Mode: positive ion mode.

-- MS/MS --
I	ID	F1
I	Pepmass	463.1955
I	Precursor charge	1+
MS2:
119.0861 (rel. 20) C9H11+;
121.0652 (rel. 23) C8H9O+;
137.0466 (rel. 50);
173.0967 (rel. 20) C12H13O+;
177.0916 (rel. 25) C11H13O2+;
189.0919 (rel. 22) C12H13O2+;
201.0914 (rel. 24) C13H13O2+;
213.0910 (rel. 22) C14H13O2+;
218.0790 (rel. 65);
227.1071 (rel. 21) C15H15O2+;
229.1228 (rel. 21) C15H17O2+;
265.1222 (rel. 23) C18H17O2+;
277.1561 (rel. 30);
283.1331 (rel. 27) C18H19O3+;
297.1131 (rel. 27) C18H17O4+;
299.1287 (rel. 22) C18H19O4+;
303.3420 (rel. 77);
311.1288 (rel. 38) C19H19O4+;
315.1228 (rel. 24) C18H19O5+;
325.1436 (rel. 25) C20H21O4+;
339.1221 (rel. 24);
343.1187 (rel. 26) C19H19O6+;
343.1534 (rel. 31) C20H23O5+;
353.1033 (rel. 22);
353.1373 (rel. 22);
367.1539 (rel. 23) C22H23O5+;
371.1492 (rel. 34) C21H23O6+;
385.1630 (rel. 23);
389.1584 (rel. 30);
403.1399 (rel. 31) C21H23O8+;
403.1765 (rel. 39) C22H27O7+;
419.2076 (rel. 22) C23H31O7+;
431.1349 (rel. 34);
431.1719 (rel. 61) C23H27O8+;
445.1875 (rel. 34) C24H29O8+;
463.1948 (rel. 999) C24H31O9+ precursor
ID: Ion formula probably C24H31O9+. Confidence 0.81. Eluted at 10.1 min.
Structure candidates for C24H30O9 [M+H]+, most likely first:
  COC(=O)C1CC(OC(C)=O)C(=O)C2C1(C)CCC1C(=O)OC(C(O)c3ccco3)CC12C, p=0.13
  C=C(C)C1CC=C2C(=O)OC(CC(C)(O)C=C3C=C(C(=O)OC)C(OC)(C1)O3)C2OC(C)=O, p=0.03
  not listed, p=0.84

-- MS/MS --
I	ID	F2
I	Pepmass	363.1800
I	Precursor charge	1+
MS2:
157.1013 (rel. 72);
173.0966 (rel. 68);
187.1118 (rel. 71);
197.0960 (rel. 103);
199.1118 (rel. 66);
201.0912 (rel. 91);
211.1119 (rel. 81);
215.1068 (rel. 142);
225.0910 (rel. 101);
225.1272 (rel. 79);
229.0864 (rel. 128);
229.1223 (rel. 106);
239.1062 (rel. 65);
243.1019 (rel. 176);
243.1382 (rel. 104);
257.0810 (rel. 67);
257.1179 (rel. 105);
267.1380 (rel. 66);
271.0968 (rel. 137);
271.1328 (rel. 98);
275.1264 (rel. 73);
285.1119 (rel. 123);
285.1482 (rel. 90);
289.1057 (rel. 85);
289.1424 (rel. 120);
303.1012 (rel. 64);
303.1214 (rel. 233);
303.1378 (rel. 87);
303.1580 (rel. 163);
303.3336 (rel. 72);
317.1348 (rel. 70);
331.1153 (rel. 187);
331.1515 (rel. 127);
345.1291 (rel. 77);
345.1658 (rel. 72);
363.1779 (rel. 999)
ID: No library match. No formula scored well. Small ions: 157.1013 C12H13+. Eluted at 10.1 min.

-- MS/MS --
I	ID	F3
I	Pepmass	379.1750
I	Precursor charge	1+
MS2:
173.0963 (rel. 56) C12H13O+;
185.0962 (rel. 61) C13H13O+;
187.1117 (rel. 54) C13H15O+;
189.0910 (rel. 52) C12H13O2+;
203.1066 (rel. 53) C13H15O2+;
213.0913 (rel. 67) C14H13O2+;
213.1274 (rel. 54) C15H17O+;
215.1070 (rel. 47) C14H15O2+;
217.0860 (rel. 53) C13H13O3+;
217.1225 (rel. 53) C14H17O2+;
227.1067 (rel. 75) C15H15O2+;
231.1016 (rel. 62) C14H15O3+;
241.0860 (rel. 52);
241.1220 (rel. 66) C16H17O2+;
245.1175 (rel. 70) C15H17O3+;
259.0964 (rel. 76) C15H15O4+;
259.1331 (rel. 78) C16H19O3+;
269.1174 (rel. 56) C17H17O3+;
273.1129 (rel. 66) C16H17O4+;
273.1276 (rel. 53);
287.0912 (rel. 61);
287.1275 (rel. 87) C17H19O4+;
291.1378 (rel. 59);
301.1066 (rel. 52) C17H17O5+;
301.1419 (rel. 69);
305.1175 (rel. 62);
305.1381 (rel. 77) C17H21O5+;
305.1539 (rel. 53);
319.1167 (rel. 69);
319.1332 (rel. 114);
319.1537 (rel. 91) C18H23O5+;
319.1734 (rel. 80);
347.1115 (rel. 61);
347.1484 (rel. 59) C19H23O6+;
351.1588 (rel. 61);
379.1738 (rel. 999) C20H27O7+ precursor
ID: C20H27O7+; most likely C20H26O7 as [M+H]+. No structure assigned. Confidence 0.83. Eluted at 10.1 min.

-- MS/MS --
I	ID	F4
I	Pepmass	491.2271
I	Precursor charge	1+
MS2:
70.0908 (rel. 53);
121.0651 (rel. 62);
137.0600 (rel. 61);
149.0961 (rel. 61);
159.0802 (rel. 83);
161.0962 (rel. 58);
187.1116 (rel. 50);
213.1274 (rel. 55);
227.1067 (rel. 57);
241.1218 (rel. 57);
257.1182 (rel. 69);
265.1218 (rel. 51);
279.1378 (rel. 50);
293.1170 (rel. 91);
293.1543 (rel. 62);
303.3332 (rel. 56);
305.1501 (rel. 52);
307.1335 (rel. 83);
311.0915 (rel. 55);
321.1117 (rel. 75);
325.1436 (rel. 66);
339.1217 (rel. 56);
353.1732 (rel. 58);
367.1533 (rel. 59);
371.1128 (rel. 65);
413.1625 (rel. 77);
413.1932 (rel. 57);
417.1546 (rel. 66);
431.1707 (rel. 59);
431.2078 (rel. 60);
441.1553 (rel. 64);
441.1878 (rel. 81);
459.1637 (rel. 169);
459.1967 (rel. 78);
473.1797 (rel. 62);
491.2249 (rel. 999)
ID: Ion formula probably C26H35O9+. Eluted at 10.1 min.

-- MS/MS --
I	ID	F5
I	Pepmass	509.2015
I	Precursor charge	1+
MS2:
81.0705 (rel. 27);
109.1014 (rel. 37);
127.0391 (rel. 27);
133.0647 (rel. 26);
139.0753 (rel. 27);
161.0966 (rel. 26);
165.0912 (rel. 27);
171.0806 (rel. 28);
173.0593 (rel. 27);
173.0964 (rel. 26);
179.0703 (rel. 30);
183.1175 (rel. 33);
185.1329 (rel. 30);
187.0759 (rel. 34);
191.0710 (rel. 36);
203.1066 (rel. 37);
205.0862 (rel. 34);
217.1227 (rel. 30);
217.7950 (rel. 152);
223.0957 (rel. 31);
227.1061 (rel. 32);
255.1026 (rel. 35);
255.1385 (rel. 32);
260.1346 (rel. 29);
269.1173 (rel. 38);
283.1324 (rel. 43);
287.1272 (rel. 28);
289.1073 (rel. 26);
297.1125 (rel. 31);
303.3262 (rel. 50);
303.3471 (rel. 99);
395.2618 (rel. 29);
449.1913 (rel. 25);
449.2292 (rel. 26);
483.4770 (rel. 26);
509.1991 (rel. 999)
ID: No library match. No formula scored well. Small ions: 127.0391 C6H7O3+, 109.1014 C8H13+, 81.0705 C6H9+. Eluted at 10.1 min.

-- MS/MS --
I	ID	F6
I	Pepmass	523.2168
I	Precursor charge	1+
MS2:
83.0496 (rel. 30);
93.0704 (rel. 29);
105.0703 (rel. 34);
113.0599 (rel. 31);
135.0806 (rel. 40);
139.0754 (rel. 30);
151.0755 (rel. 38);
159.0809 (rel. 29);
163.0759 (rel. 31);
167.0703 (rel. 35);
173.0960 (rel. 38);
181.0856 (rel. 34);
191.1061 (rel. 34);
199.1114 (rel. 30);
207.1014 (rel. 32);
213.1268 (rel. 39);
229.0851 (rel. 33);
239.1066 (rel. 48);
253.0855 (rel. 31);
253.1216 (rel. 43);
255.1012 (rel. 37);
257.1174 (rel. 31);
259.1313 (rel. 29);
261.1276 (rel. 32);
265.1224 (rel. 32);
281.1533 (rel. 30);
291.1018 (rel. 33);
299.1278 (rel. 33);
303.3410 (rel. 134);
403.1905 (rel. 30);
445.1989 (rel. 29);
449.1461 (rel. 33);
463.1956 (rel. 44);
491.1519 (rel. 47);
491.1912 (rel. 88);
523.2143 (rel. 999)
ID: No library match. No formula scored well. Neutral losses: CH4O to 491.1912, C2H4O2 to 463.1956, C12H20O10 to 199.1114. Small ions: 135.0806 C9H11O+, 113.0599 C6H9O2+, 105.0703 C8H9+, 93.0704 C7H9+, 83.0496 C5H7O+. Eluted at 10.1 min.

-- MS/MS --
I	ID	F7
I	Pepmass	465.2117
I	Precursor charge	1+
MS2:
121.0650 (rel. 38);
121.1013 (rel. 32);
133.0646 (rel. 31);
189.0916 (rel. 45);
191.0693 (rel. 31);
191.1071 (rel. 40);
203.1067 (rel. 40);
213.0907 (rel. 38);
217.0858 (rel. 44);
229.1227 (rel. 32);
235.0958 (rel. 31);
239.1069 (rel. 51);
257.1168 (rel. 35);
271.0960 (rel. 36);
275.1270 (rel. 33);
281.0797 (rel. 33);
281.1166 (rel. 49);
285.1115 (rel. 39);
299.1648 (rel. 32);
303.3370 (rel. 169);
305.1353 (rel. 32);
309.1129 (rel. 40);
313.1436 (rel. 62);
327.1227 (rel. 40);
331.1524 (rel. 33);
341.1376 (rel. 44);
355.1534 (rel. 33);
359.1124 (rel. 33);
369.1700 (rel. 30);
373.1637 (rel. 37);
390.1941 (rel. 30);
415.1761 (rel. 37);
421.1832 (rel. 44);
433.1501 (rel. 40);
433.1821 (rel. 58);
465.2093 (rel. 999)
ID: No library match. No formula scored well. Small ions: 121.1013 C9H13+, 121.0650 C8H9O+. Eluted at 10.2 min.

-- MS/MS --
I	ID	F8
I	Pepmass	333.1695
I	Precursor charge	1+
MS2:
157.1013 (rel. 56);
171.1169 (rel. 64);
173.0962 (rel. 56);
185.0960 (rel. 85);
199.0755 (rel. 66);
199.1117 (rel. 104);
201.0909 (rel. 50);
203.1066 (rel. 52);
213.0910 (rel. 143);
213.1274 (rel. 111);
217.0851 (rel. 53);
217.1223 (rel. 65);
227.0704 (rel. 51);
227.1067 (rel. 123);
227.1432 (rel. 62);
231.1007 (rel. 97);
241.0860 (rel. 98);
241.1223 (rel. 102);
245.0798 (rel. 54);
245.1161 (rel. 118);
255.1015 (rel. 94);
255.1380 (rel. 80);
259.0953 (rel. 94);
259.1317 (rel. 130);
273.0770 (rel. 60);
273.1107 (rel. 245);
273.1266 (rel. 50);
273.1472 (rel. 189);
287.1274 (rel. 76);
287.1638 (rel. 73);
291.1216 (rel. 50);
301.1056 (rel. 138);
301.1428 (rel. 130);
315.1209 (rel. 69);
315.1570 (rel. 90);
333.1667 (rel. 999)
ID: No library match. No formula scored well. Neutral losses: CH4O to 301.1428, CH2O2 to 287.1638, C2H6O to 287.1274, C6H10O5 to 171.1169. Small ions: 171.1169 C13H15+, 157.1013 C12H13+. Eluted at 10.2 min.

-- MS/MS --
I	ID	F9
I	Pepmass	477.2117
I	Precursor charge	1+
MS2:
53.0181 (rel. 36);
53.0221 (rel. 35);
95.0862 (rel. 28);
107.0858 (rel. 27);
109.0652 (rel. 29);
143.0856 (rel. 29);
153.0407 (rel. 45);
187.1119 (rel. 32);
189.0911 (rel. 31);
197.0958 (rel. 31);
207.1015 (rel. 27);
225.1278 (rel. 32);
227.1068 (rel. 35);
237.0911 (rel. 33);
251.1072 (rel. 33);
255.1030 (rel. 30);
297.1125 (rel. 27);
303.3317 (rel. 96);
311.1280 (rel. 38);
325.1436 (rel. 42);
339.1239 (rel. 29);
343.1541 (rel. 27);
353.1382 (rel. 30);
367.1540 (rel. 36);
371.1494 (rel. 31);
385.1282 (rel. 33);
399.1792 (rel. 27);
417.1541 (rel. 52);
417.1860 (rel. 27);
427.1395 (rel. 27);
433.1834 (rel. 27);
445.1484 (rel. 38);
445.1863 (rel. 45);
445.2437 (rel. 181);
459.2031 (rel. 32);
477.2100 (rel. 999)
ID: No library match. No formula scored well. Neutral losses: H2O to 459.2031, CH4O to 445.1863. Small ions: 143.0856 C11H11+, 109.0652 C7H9O+, 107.0858 C8H11+, 95.0862 C7H11+. Eluted at 10.2 min.

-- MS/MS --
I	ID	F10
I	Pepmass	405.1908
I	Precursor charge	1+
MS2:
197.0965 (rel. 48) C14H13O+;
201.0914 (rel. 48) C13H13O2+;
211.1119 (rel. 46) C15H15O+;
225.0913 (rel. 52) C15H13O2+;
227.1067 (rel. 60) C15H15O2+;
229.1217 (rel. 59);
239.1062 (rel. 79) C16H15O2+;
241.1221 (rel. 62) C16H17O2+;
243.1018 (rel. 45) C15H15O3+;
243.1384 (rel. 55) C16H19O2+;
245.1176 (rel. 46) C15H17O3+;
253.0859 (rel. 76);
253.1224 (rel. 67) C17H17O2+;
257.1178 (rel. 74) C16H17O3+;
267.1016 (rel. 70);
267.1380 (rel. 65) C18H19O2+;
271.1328 (rel. 74) C17H19O3+;
281.1177 (rel. 48);
285.1121 (rel. 94) C17H17O4+;
285.1483 (rel. 77) C18H21O3+;
295.1335 (rel. 52) C19H19O3+;
299.1268 (rel. 70);
303.3299 (rel. 53);
313.1060 (rel. 93);
313.1428 (rel. 68);
317.1382 (rel. 47) C18H21O5+;
327.1216 (rel. 65);
327.1576 (rel. 72);
331.1171 (rel. 46) C18H19O6+;
331.1513 (rel. 67);
345.1309 (rel. 127);
345.1670 (rel. 103);
355.1541 (rel. 59) C21H23O5+;
373.1262 (rel. 88);
373.1643 (rel. 112) C21H25O6+;
405.1898 (rel. 999) C22H29O7+ precursor
ID: C22H29O7+; most likely C22H28O7 as [M+H]+. No structure assigned. A better scan would help confirm this. Confidence 0.77. Eluted at 10.2 min.

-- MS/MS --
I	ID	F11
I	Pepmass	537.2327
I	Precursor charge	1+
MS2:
83.0497 (rel. 59) C5H7O+;
93.0705 (rel. 62) C7H9+;
95.0497 (rel. 47) C6H7O+;
107.0857 (rel. 42) C8H11+;
109.1017 (rel. 54) C8H13+;
115.0393 (rel. 39) C5H7O3+;
119.0861 (rel. 54) C9H11+;
121.0648 (rel. 44) C8H9O+;
131.0860 (rel. 40) C10H11+;
149.0604 (rel. 42) C9H9O2+;
159.0812 (rel. 41) C11H11O+;
161.0965 (rel. 55) C11H13O+;
167.0704 (rel. 43) C9H11O3+;
173.0956 (rel. 49) C12H13O+;
177.0909 (rel. 76) C11H13O2+;
199.1120 (rel. 40) C14H15O+;
201.0916 (rel. 52) C13H13O2+;
207.0648 (rel. 50) C11H11O4+;
207.1162 (rel. 49);
213.0914 (rel. 64) C14H13O2+;
219.8241 (rel. 43);
225.0916 (rel. 61) C15H13O2+;
227.1074 (rel. 59) C15H15O2+;
239.1431 (rel. 54) C17H19O+;
253.1229 (rel. 49) C17H17O2+;
265.1235 (rel. 65) C18H17O2+;
271.0971 (rel. 41) C16H15O4+;
297.1114 (rel. 43);
303.3418 (rel. 241);
335.1268 (rel. 52);
339.0877 (rel. 54);
385.1638 (rel. 49) C22H25O6+;
441.1185 (rel. 40);
505.2100 (rel. 61);
519.2274 (rel. 71);
537.2311 (rel. 999) C27H37O11+ precursor
ID: Ion formula probably C27H37O11+. Confidence 0.80. Eluted at 10.2 min.

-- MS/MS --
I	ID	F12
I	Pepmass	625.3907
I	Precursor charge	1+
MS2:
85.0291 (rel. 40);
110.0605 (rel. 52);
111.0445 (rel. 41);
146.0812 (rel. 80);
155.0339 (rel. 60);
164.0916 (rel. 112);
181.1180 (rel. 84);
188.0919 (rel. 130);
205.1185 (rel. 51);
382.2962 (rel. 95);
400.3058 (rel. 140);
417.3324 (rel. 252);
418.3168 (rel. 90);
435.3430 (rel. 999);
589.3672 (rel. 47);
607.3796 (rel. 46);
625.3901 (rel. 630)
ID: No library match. Candidate ion formulas, none certain: C29H57N2O12+ (96% of fragment height). Small ions: 146.0812 C6H12NO3+, 110.0605 C6H8NO+. Eluted at 10.3 min.

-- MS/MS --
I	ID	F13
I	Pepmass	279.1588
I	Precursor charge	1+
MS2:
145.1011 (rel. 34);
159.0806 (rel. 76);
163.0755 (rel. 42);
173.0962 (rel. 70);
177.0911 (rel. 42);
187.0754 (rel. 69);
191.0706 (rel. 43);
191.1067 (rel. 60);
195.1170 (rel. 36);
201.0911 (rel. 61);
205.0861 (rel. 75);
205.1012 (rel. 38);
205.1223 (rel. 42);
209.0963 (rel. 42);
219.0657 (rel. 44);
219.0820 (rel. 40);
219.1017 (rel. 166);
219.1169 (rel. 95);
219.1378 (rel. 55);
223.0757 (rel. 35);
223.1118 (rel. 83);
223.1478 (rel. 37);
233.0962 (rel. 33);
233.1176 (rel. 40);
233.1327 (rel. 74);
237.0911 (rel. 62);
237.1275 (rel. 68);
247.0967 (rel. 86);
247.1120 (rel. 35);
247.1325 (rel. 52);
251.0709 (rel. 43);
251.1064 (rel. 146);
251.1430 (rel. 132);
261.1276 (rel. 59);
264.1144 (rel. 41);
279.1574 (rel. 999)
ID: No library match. No formula scored well. Neutral losses: CH4O to 247.1325, C2H6O to 233.1176, C2H4O2 to 219.1378. Small ions: 145.1011 C11H13+. Eluted at 10.3 min.

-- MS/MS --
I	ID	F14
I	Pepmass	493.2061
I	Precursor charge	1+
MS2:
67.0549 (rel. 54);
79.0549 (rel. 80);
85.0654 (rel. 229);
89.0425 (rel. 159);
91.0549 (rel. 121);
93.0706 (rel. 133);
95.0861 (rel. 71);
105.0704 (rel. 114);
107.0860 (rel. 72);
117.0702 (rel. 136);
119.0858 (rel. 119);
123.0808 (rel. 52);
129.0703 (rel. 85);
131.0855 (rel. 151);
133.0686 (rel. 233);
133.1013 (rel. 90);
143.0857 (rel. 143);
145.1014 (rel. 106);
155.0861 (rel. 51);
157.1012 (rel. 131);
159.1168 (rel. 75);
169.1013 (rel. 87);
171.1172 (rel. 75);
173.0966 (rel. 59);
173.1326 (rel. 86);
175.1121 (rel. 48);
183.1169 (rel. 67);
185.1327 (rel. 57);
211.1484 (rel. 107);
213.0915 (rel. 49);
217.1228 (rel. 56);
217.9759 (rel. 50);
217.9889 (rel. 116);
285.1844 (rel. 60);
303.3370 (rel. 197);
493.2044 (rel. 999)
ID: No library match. No formula scored well. Neutral losses: C12H20O10 to 169.1013. Small ions: 173.1326 C13H17+, 171.1172 C13H15+, 169.1013 C13H13+, 159.1168 C12H15+, 157.1012 C12H13+, 155.0861 C12H11+, 145.1014 C11H13+, 143.0857 C11H11+, 133.1013 C10H13+, 131.0855 C10H11+, 129.0703 C10H9+, 123.0808 C8H11O+, 119.0858 C9H11+, 117.0702 C9H9+, 107.0860 C8H11+, 105.0704 C8H9+, 95.0861 C7H11+, 93.0706 C7H9+, 91.0549 C7H7+, 85.0654 C5H9O+, 79.0549 C6H7+, 67.0549 C5H7+. Eluted at 10.3 min.

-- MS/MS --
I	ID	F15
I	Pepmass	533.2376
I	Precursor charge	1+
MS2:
109.0653 (rel. 54) C7H9O+;
135.0806 (rel. 51) C9H11O+;
147.0808 (rel. 35) C10H11O+;
159.0807 (rel. 36) C11H11O+;
161.0962 (rel. 38) C11H13O+;
163.0755 (rel. 42) C10H11O2+;
163.1119 (rel. 39) C11H15O+;
173.0967 (rel. 70) C12H13O+;
175.0760 (rel. 42) C11H11O2+;
177.0911 (rel. 61) C11H13O2+;
183.0806 (rel. 35) C13H11O+;
187.0762 (rel. 35) C12H11O2+;
189.0914 (rel. 34) C12H13O2+;
201.0913 (rel. 36) C13H13O2+;
220.1327 (rel. 84);
229.1229 (rel. 40) C15H17O2+;
265.1225 (rel. 53) C18H17O2+;
269.1171 (rel. 40) C17H17O3+;
279.1020 (rel. 38) C18H15O3+;
289.1232 (rel. 35) C20H17O2+;
303.3452 (rel. 70);
307.1324 (rel. 34) C20H19O3+;
377.1390 (rel. 33);
413.1582 (rel. 34);
441.1551 (rel. 55);
441.1892 (rel. 38);
455.1702 (rel. 33) C25H27O8+;
473.1785 (rel. 41);
480.1422 (rel. 33);
483.2016 (rel. 35) C27H31O8+;
487.2351 (rel. 46) C27H35O8+;
501.1757 (rel. 69);
501.2127 (rel. 82) C27H33O9+;
515.1883 (rel. 42);
515.2291 (rel. 73) C28H35O9+;
533.2364 (rel. 999) C28H37O10+ precursor
ID: Ion formula probably C28H37O10+. Confidence 0.81. Eluted at 10.4 min.

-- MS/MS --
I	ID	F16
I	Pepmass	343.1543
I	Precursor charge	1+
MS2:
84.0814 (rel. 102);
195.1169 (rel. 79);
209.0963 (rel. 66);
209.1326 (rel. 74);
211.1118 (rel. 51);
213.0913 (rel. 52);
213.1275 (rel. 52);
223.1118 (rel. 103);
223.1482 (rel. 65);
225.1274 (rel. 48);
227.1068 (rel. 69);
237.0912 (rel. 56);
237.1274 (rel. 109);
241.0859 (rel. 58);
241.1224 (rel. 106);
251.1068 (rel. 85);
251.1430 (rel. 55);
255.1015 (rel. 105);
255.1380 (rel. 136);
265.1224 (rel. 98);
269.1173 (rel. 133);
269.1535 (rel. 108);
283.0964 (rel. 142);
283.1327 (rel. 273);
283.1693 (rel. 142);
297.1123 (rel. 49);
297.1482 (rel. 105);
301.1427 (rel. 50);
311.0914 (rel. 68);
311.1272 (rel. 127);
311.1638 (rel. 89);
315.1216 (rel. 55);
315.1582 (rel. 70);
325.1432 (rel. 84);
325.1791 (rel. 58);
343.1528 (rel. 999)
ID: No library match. No formula scored well. Neutral losses: C2H6O to 297.1123, C2H4O2 to 283.1327, C2H2O3 to 269.1535, C5H8O4 to 211.1118. Small ions: 84.0814 C5H10N+. Eluted at 10.4 min.

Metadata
Listed for the study as a whole: Synechococcus, environmental samples
MS platform: Orbitrap QExactive HF
Preparation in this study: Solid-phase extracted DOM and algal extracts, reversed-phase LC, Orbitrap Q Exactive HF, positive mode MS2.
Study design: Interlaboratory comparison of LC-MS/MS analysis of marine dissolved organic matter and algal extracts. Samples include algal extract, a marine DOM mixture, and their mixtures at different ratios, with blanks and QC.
Material: mixture of algal extract and marine DOM
Study: DOM Interlab-LCMS 2021 - lab15
